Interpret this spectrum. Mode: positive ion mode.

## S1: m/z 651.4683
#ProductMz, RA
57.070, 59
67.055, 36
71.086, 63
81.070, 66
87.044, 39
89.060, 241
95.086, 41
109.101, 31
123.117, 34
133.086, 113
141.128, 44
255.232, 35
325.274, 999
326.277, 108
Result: Tentative composition C34H67O11+. This ion alone may not settle the call. Estimated probability 0.79. tR 427 s.
Fragment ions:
  57.070 = C4H9+
  71.086 = C5H11+
  81.070 = C6H9+
  89.060 = C4H9O2+
  95.086 = C7H11+
  141.128 = C9H17O+
  325.274 = C20H37O3+

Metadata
Sample origin: Homo sapiens
Mass spectrometer: Q Exactive
Preparation in this study: Swabs extracted with 100% water, 50% or 90% ethanol, or 50% or 90% methanol; C18 reversed-phase UHPLC, Q Exactive, positive mode LC-MS/MS.
Sample: method: C18 RP-UHPLC Q Exactive positive; swab type: S1; material: feces; extract: 50% ethanol
Study: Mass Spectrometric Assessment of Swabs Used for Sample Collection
